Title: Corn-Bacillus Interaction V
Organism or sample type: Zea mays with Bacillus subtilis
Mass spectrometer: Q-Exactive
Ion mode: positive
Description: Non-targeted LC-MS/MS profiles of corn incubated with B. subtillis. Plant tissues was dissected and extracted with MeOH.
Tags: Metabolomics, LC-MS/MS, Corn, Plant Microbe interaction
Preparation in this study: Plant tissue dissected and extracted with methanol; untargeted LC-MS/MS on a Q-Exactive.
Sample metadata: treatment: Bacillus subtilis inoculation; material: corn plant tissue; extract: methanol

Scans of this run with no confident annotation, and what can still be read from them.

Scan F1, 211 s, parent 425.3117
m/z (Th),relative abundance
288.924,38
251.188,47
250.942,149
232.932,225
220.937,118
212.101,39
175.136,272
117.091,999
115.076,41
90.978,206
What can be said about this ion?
Likely PPG (7), CC(O)COC(C)COC(C)COC(C)COC(C)COC(C)COC(C)CO (C21H44O8, [M+H]+). Likely class: Organooxygen compounds. (p = 0.77).
Fragment ions: 115.076 = C6H11O2+; 117.091 = C6H13O2+
Structure candidates for C21H44O8 [M+H]+, most likely first: PPG (7), CC(O)COC(C)COC(C)COC(C)COC(C)COC(C)COC(C)CO: 0.77; CC(O)COCC(C)OCC(C)OCC(C)OCC(C)OCC(C)OCC(C)O: 0.04; none of these: 0.19

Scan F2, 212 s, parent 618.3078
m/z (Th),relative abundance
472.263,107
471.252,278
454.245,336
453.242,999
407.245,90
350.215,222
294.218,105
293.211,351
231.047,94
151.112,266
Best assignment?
Tentative composition C28H48N3O10S+. (p = 0.67).
Fragment ions: 151.112 = C10H15O+; 293.211 = C18H29O3+; 294.218 = C16H28N3O2+; 350.215 = C20H32NO2S+; 471.252 = C23H39N2O6S+ loss of C5H9NO4
Structure candidates for C28H47N3O10S [M+H]+, most likely first: CCCCCC(O)C(C=CC(=O)CCCCCCCC(=O)O)SCC(NC(=O)CCC(N)C(=O)O)C(=O)NCC(=O)O (in silico): 0.13; none of these: 0.87

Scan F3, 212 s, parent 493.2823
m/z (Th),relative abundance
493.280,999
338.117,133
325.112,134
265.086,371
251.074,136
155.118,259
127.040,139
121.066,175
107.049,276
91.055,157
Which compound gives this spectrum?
Tentatively O=C1C2c3cc(ccc3OC2c2ccc(O)cc2)C2CC(O)=NCCCN1CCCCNCCCN2 or a related isomer (C28H36N4O4, [M+H]+). Likely class: 2-arylbenzofuran flavonoids. A better scan would help confirm this. (p = 0.51).
Fragment ions: 91.055 = C7H7+; 107.049 = C7H7O+; 155.118 = C8H15N2O+; 265.086 = C17H13O3+; 493.280 = precursor
Structure candidates for C28H36N4O4 [M+H]+, most likely first: O=C1C2c3cc(ccc3OC2c2ccc(O)cc2)C2CC(O)=NCCCN1CCCCNCCCN2: 0.30; O=C1CC2NCCCCNCCCN(CCCN1)C(=O)C1c3cc2ccc3OC1c1ccc(O)cc1: 0.07; O=C1CC2NCCCNCCCCN(CCCN1)C(=O)C=Cc1ccc(O)c(c1)Oc1ccc2cc1: 0.06; O=C1CC2NCCCNCCCCN(CCCN1)C(=O)C1c3c(cccc32)OC1c1ccc(O)cc1: 0.05; none of these: 0.52

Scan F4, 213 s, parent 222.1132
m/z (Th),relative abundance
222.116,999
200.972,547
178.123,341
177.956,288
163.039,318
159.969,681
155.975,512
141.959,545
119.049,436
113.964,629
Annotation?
Neutral losses: CO2 to 178.123, C3H9N to 163.039.

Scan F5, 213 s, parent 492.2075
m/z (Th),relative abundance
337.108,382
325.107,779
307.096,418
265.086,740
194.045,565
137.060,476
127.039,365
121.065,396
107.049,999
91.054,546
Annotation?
Small ions: 121.065 C8H9O+, 91.054 C7H7+.

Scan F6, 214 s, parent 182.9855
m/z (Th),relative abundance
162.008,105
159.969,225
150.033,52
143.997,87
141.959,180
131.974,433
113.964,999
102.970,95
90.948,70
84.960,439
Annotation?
Likely inorganic or metal-containing ion. (p = 0.80)

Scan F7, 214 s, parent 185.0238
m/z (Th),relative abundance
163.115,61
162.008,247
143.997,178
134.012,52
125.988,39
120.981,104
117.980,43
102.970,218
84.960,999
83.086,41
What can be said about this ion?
Likely calcium adduct ion: CaC5H9N2O3+. (p = 0.93)

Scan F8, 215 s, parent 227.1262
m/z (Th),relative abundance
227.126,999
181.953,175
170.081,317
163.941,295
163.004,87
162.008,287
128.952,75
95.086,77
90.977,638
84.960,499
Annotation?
Tentative composition C10H20NaO4+. The call may need more than this one scan. Much of the strong signal is not assigned to this ion.

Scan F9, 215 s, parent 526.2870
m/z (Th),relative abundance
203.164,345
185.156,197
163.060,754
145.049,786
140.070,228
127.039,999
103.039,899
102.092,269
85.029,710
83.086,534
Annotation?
Tentative composition C23H44NO12+. (p = 0.83).
Fragment ions: 83.086 = C6H11+; 85.029 = C4H5O2+; 103.039 = C4H7O3+; 127.039 = C6H7O3+; 145.049 = C6H9O4+; 163.060 = C6H11O5+; 203.164 = C11H23O3+

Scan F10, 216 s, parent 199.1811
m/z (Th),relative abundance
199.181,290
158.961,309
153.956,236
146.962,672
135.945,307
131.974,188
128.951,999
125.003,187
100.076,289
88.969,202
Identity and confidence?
Tentative composition C11H23N2O+. The call may need more than this one scan. Much of the strong signal is not assigned to this ion.

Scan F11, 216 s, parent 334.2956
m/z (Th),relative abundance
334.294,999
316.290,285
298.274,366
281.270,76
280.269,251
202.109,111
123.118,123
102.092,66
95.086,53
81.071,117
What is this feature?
Composition C18H40NO4+; not identified further.

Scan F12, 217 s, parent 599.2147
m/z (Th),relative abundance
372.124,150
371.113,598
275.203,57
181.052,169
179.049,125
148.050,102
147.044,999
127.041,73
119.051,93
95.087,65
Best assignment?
C31H35O12+; most likely C31H34O12 as [M+H]+. No structure assigned. This ion alone may not settle the call. (p = 0.90).
Fragment ions: 147.044 = C9H7O2+; 179.049 = C13H7O+; 371.113 = C20H19O7+

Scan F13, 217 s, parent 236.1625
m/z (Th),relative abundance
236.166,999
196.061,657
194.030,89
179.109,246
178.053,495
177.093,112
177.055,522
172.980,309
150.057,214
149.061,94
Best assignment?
No confident match or formula.

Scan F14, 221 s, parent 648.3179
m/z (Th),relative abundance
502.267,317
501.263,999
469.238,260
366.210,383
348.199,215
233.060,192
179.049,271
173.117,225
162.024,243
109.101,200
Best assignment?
Small ions: 109.101 C8H13+.

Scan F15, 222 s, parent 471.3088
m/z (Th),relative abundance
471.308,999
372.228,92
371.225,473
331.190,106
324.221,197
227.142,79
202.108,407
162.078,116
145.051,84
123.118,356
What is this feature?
Tentative composition C24H43N2O7+.

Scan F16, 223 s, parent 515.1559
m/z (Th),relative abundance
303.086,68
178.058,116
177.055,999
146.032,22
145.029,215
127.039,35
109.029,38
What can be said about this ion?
C26H27O11+; most likely C26H26O11 as [M+H]+. No structure assigned. Likely class: Cinnamic acids and derivatives. (p = 0.71).
Fragment ions: 145.029 = C9H5O2+; 177.055 = C10H9O3+; 303.086 = C16H15O6+
Structure candidates for C26H28O12 [M+H-H2O]+, most likely first: COc1cc(C=CC(=O)OC2C(O)C(O)C(O)C(OC(=O)C=Cc3ccc(O)c(OC)c3)C2O)ccc1O: 0.09; COc1cc(C=CC(=O)OC2C(O)C(O)C(OC(=O)C=Cc3ccc(O)c(OC)c3)C(O)C2O)ccc1O: 0.06; none of these: 0.85

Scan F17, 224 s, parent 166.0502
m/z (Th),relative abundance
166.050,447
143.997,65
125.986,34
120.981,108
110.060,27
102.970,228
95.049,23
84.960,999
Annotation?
Likely calcium adduct ion: CaC2H12N3O3+. (p = 0.59)

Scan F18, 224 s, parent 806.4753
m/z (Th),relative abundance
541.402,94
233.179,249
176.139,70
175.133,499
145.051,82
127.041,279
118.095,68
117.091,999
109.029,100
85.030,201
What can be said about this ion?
Small ions: 109.029 C6H5O2+.

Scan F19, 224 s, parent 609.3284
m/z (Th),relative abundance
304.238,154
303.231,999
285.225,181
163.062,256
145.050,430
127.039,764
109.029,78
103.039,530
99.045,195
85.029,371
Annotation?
Tentative composition C32H49O11+. A better scan would help confirm this. (p = 0.87).
Fragment ions: 85.029 = C4H5O2+; 99.045 = C5H7O2+; 103.039 = C4H7O3+; 109.029 = C6H5O2+; 127.039 = C6H7O3+; 145.050 = C6H9O4+; 303.231 = C20H31O2+

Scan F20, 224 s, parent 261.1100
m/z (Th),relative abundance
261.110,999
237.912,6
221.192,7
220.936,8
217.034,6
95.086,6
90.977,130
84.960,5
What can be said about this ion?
Composition C13H18NaO4+; not identified further. This ion alone may not settle the call.

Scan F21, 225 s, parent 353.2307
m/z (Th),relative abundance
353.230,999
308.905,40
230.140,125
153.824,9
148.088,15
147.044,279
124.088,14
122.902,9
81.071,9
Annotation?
Tentative composition C20H33O5+. A better scan would help confirm this. (p = 0.70).
Fragment ions: 147.044 = C9H7O2+; 353.230 = precursor

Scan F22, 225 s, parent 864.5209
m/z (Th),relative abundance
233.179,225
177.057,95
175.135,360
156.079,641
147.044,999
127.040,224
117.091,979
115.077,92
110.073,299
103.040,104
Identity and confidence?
Small ions: 103.040 C4H7O3+.

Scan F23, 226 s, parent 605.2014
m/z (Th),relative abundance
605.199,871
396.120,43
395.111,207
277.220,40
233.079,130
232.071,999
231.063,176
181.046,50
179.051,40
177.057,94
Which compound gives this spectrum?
C31H34NaO11+; most likely C31H34O11 as [M+Na]+. No structure assigned. (p = 0.75).
Fragment ions: 181.046 = C7H10NaO4+; 231.063 = C11H12NaO4+; 232.071 = C11H13NaO4+•; 233.079 = C11H14NaO4+; 605.199 = precursor

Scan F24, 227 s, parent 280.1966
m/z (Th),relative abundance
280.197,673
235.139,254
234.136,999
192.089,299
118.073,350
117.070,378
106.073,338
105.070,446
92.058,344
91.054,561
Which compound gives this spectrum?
No confident match or formula.

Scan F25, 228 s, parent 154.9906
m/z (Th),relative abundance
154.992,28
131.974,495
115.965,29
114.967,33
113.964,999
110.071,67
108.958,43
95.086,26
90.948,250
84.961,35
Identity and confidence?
Likely inorganic or metal-containing ion. (p = 0.80)

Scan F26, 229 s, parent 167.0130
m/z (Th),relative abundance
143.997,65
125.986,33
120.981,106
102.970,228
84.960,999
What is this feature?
Likely inorganic or metal-containing ion. (p = 0.80)

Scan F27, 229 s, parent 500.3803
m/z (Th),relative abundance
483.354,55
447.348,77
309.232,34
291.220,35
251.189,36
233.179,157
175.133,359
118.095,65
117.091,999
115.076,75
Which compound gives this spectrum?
Likely PPG (8), CC(O)COC(C)COC(C)COC(C)COC(C)COC(C)COC(C)COC(C)CO (C24H50O9, [M+NH4]+). Likely class: Organooxygen compounds. (p = 0.77).
Fragment ions: 115.076 = C6H11O2+; 117.091 = C6H13O2+; 175.133 = C9H19O3+; 233.179 = C15H23NO+•; 483.354 = C24H51O9+ loss of NH3
Structure candidates for C24H50O9 [M+NH4]+, most likely first: PPG (8), CC(O)COC(C)COC(C)COC(C)COC(C)COC(C)COC(C)COC(C)CO: 0.77; OCCCOCCCOCCCOCCCOCCCOCCCOCCCOCCCO: 0.05; CC(O)COC(C)COC(C)COC(C)COCC(C)OCC(C)OCC(C)OCC(C)O: 0.04; none of these: 0.14

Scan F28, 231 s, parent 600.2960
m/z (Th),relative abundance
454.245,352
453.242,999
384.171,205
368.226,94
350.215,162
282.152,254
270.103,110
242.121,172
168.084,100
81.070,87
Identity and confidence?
Tentative composition C28H46N3O9S+. A better scan would help confirm this. (p = 0.65).
Fragment ions: 81.070 = C6H9+; 168.084 = C9H14NS+; 242.121 = C12H20NO2S+; 270.103 = C18H12N3+; 282.152 = C15H24NO2S+; 350.215 = C20H32NO2S+; 368.226 = C20H34NO3S+; 384.171 = C18H28N2O5S+•; 453.242 = C23H37N2O5S+ loss of C5H9NO4

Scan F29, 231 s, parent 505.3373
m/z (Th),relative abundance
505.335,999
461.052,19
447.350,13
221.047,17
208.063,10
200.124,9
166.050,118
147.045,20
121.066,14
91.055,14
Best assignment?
Tentative composition C24H50NaO9+. This ion alone may not settle the call.

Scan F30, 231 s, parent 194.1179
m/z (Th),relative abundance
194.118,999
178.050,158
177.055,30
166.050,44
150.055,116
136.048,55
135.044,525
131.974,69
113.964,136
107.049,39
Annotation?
C11H16NO2+; most likely C11H15NO2 as [M+H]+. No structure assigned. (p = 0.74).
Fragment ions: 107.049 = C7H7O+ loss of C4H9NO; 135.044 = C8H7O2+ loss of C3H9N; 150.055 = C8H8NO2+ loss of C3H8; 194.118 = precursor
